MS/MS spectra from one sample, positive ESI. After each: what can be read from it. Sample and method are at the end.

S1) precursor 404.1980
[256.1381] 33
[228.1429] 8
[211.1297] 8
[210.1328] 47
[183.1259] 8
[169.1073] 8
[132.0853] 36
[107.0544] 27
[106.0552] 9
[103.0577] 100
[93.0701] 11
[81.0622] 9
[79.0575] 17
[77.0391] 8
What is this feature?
By mass alone: 93.0701 C7H9+, 77.0391 C6H5+. RT = 387 s

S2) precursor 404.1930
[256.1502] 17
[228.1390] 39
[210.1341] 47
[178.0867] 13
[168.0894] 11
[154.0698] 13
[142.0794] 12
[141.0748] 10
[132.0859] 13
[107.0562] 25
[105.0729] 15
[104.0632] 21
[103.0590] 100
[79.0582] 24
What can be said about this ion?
Unknown. RT = 389 s

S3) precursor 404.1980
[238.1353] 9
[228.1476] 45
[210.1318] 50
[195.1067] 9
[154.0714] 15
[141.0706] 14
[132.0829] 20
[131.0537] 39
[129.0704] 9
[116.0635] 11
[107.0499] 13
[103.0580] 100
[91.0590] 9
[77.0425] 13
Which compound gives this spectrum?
By mass alone: 141.0706 C11H9+, 129.0704 C10H9+, 107.0499 C7H7O+. RT = 392 s

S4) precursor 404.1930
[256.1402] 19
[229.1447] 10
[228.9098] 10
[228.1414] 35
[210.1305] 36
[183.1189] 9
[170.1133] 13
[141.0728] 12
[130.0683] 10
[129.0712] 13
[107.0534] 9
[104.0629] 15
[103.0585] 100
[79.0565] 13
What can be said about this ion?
By mass alone: 129.0712 C10H9+. RT = 393 s

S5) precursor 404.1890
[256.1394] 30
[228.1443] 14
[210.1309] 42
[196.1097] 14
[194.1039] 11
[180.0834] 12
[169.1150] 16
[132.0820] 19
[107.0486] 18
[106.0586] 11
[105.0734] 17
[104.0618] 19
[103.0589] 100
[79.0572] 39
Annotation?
By mass alone: 132.0820 C9H10N+. RT = 395 s

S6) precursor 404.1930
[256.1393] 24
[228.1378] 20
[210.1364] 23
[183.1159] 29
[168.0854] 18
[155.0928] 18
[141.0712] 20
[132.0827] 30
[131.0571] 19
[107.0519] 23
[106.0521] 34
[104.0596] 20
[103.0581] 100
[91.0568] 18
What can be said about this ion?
By mass alone: 141.0712 C11H9+. RT = 398 s

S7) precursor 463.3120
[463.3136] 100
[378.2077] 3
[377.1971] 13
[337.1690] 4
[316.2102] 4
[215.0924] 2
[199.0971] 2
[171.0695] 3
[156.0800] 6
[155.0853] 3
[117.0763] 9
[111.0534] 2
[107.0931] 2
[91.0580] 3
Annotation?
Unassigned. RT = 412 s

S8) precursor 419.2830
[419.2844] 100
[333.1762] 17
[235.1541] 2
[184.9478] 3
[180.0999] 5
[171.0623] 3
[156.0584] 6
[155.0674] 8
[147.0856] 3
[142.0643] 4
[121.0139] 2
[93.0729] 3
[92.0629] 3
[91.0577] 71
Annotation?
Tentative composition C25H39O5+. A better scan would help confirm this. RT = 414 s

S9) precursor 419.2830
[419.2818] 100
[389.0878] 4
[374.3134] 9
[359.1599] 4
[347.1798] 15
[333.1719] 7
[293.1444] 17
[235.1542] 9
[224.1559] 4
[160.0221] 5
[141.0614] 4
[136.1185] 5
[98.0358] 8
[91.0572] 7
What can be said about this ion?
Tentative composition C25H39O5+. A better scan would help confirm this. RT = 422 s

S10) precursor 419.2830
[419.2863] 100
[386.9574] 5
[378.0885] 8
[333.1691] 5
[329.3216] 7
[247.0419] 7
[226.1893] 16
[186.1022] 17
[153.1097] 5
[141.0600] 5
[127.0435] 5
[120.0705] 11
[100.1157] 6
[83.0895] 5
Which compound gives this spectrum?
Not annotated. RT = 422 s

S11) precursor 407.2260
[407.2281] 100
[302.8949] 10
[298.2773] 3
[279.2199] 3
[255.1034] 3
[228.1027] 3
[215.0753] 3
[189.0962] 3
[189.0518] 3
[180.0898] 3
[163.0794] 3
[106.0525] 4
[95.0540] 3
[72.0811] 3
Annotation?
By mass alone: 72.0811 C4H10N+. RT = 428 s

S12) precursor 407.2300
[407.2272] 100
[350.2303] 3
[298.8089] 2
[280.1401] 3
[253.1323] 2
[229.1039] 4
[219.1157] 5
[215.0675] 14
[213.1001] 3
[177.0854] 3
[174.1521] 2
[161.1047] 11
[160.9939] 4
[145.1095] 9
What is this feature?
By mass alone: 145.1095 C5H13N4O+. RT = 428 s

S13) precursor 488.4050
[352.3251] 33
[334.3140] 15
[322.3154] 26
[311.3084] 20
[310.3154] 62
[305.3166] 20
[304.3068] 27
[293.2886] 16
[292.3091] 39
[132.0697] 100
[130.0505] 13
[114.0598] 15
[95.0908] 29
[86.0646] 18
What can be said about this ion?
By mass alone: 130.0505 C5H8NO3+. RT = 440 s

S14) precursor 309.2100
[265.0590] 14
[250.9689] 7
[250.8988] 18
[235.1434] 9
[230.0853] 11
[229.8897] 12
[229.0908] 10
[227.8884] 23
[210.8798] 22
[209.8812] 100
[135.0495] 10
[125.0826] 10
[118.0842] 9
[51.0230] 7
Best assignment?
By mass alone: 125.0826 C5H9N4+, 51.0230 C4H3+. RT = 474 s

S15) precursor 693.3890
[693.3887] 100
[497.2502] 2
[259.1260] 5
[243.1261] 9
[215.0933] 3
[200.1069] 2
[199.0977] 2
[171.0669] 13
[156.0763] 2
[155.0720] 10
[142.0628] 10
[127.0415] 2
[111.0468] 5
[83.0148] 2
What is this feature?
By mass alone: 155.0720 C8H11O3+. RT = 489 s

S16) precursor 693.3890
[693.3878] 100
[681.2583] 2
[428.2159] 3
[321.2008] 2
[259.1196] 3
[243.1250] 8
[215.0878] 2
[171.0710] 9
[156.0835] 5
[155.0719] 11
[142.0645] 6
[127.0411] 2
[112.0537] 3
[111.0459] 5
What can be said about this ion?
By mass alone: 155.0719 C8H11O3+. RT = 491 s

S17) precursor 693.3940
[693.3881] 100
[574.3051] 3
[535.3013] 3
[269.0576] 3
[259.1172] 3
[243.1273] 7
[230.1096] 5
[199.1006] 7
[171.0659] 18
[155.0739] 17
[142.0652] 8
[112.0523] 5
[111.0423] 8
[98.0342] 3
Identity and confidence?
Unassigned. RT = 493 s

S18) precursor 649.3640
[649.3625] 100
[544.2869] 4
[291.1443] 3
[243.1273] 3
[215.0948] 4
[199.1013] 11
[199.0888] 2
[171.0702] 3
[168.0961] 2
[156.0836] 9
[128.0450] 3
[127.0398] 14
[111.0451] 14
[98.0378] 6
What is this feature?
By mass alone: 127.0398 C6H7O3+, 111.0451 C6H7O2+. RT = 493 s

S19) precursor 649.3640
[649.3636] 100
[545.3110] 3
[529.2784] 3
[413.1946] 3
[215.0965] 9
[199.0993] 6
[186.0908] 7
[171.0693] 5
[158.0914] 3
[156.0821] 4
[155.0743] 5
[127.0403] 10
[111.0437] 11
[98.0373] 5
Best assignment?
By mass alone: 156.0821 C11H10N+, 127.0403 C6H7O3+. RT = 495 s

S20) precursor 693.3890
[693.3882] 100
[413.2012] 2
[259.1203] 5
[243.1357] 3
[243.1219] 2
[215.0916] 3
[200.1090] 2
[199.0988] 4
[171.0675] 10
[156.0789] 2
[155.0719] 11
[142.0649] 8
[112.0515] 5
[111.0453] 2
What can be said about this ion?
By mass alone: 155.0719 C8H11O3+, 112.0515 C4H6N3O+, 111.0453 C6H7O2+. RT = 495 s

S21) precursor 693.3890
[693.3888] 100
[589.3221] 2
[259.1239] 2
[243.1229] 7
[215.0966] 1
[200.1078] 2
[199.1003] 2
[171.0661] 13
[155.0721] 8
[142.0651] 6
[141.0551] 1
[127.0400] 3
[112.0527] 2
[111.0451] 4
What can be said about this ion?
By mass alone: 155.0721 C8H11O3+, 127.0400 C6H7O3+, 111.0451 C6H7O2+. RT = 496 s

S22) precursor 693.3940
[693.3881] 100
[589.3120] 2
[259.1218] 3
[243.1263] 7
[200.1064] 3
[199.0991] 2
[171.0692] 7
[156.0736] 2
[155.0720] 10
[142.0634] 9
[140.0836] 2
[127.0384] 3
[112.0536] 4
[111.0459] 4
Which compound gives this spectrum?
By mass alone: 155.0720 C8H11O3+. RT = 497 s

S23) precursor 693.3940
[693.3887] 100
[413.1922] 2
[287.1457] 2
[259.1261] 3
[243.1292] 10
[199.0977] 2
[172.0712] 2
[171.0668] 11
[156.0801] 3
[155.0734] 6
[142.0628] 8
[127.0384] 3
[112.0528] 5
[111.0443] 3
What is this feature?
No confident match or formula. RT = 497 s

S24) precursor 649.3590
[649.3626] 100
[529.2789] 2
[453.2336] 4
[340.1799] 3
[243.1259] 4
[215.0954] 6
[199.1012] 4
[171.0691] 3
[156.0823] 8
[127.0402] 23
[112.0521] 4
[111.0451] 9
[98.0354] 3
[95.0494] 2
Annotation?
By mass alone: 156.0823 C11H10N+, 127.0402 C6H7O3+, 111.0451 C6H7O2+, 98.0354 C3H4N3O+. RT = 500 s

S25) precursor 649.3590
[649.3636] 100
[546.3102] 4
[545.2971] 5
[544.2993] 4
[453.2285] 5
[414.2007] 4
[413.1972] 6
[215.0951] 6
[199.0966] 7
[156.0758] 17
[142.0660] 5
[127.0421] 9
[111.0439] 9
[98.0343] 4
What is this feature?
By mass alone: 142.0660 C10H8N+. RT = 500 s

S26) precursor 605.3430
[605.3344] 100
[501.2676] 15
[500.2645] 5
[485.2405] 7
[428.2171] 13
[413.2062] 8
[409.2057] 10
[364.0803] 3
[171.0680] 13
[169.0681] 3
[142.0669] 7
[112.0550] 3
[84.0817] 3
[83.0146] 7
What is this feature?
By mass alone: 142.0669 C10H8N+, 84.0817 C5H10N+. RT = 505 s

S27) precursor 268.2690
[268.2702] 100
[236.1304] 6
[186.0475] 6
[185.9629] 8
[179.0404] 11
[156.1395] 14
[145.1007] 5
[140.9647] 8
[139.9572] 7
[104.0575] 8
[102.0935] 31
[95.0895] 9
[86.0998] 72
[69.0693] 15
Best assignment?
No confident match or formula. RT = 554 s

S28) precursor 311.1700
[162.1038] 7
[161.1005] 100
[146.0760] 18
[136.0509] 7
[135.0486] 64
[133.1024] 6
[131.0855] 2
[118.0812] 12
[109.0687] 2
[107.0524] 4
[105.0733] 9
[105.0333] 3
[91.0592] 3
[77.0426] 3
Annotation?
By mass alone: 133.1024 C10H13+. Ranked ion formulas (unconfirmed): C17H27O3S+, score 0.36. RT = 556 s

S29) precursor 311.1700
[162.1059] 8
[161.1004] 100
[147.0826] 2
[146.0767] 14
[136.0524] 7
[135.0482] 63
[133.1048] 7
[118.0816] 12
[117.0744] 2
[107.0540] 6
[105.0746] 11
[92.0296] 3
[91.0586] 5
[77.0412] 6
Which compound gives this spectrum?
Ranked ion formulas (unconfirmed): C17H27O3S+, score 0.82. Assuming C17H27O3S+: assigned ions: 161.1004 C8H17OS+, 135.0482 C5H11O2S+, 133.1048 C7H17S+, 107.0540 C4H11OS+, 105.0746 C5H13S+, 91.0586 C4H11S+. RT = 556 s

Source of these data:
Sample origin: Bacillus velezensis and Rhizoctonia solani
Mass spectrometer: Xevo G2 Q-Tof
Preparation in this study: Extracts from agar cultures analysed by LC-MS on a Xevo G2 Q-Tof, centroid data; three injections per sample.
Setting: interaction zone
Treatment: co-culture with R. solani
Study: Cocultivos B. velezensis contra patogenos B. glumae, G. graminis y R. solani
Keywords: coculture
